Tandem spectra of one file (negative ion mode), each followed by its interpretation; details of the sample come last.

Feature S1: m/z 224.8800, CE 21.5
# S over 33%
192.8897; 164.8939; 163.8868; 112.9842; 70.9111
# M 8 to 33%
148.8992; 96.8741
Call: Likely inorganic or metal-containing ion. Eluted at 902 s.

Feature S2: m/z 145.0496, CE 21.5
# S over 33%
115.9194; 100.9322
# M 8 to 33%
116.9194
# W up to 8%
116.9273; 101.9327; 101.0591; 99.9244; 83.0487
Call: Likely inorganic or metal-containing ion. The spectrum may be mixed. Eluted at 903 s.

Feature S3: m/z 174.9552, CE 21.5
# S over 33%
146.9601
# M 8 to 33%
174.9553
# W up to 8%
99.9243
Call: Likely inorganic or metal-containing ion. This scan alone may not settle the call. Eluted at 903 s.

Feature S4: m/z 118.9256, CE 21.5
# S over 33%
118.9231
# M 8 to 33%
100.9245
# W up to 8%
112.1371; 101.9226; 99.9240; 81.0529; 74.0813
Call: Likely inorganic or metal-containing ion. The spectrum may be mixed. Eluted at 903 s.

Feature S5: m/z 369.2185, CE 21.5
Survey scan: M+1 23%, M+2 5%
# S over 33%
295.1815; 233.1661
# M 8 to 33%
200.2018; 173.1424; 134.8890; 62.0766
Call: Ion formula probably C22H29N2O3-. This scan alone may not settle the call. Eluted at 904 s.
Peak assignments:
  295.1815: C19H23N2O- (loss of C3H6O2)
  233.1661: C14H21N2O-

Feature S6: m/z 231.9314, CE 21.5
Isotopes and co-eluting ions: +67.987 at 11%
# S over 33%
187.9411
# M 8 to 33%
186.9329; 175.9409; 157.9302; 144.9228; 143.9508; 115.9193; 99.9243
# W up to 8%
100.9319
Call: Likely inorganic or metal-containing ion. Eluted at 905 s.

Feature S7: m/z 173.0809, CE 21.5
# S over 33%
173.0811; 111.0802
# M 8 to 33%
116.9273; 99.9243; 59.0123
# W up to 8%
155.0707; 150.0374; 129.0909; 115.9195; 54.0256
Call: Likely inorganic or metal-containing ion. This scan alone may not settle the call. Eluted at 905 s.

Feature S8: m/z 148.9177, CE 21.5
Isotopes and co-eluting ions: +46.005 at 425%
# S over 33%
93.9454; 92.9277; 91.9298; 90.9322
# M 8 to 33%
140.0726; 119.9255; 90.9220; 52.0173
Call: Likely inorganic or metal-containing ion. Eluted at 905 s.

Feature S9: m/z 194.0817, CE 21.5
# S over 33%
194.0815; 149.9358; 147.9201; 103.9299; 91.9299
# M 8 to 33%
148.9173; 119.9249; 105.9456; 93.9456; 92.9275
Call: Likely inorganic or metal-containing ion. The spectrum may be mixed. Eluted at 905 s.

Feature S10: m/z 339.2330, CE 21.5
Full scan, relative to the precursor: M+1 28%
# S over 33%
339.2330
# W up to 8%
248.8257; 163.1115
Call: [M-H]- of C23H32O2, probably 2,2`-Methylenebis(6-tert-butyl-p-cresol), Cc1cc(Cc2cc(C)cc(C(C)(C)C)c2O)c(O)c(C(C)(C)C)c1. Eluted at 906 s.

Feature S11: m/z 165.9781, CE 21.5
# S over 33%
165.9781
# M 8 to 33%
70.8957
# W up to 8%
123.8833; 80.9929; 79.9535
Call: Likely inorganic or metal-containing ion. Eluted at 909 s.

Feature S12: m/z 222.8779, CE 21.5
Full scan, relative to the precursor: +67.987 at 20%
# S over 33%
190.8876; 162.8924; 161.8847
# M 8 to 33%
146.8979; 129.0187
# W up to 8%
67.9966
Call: Likely inorganic or metal-containing ion. Eluted at 911 s.

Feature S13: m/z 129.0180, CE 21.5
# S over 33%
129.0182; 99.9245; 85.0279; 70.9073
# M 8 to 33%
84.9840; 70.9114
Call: Likely inorganic or metal-containing ion. The spectrum may be mixed. Eluted at 912 s.

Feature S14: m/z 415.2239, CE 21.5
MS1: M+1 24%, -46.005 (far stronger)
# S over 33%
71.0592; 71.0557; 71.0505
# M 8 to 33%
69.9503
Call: Ion formula probably C23H31N2O5-. Another ion of the same compound would help confirm this. Eluted at 912 s.

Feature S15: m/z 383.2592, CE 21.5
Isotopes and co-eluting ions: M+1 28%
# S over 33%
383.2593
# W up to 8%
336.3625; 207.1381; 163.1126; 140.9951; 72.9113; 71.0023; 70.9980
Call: Ion C25H35O3-, likely [M-H]- of C25H36O3; structure open. Eluted at 913 s.

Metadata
Source: Solanum lycopersicum
Acquired on: Thermo Q Exactive Plus Orbitrap
Sample: strain: Moneymaker; method: C30 reversed phase, negative mode; treatment: control (no waterlogging); material: roots; extract: isopropanol/chloroform/methanol lipid extraction
Study: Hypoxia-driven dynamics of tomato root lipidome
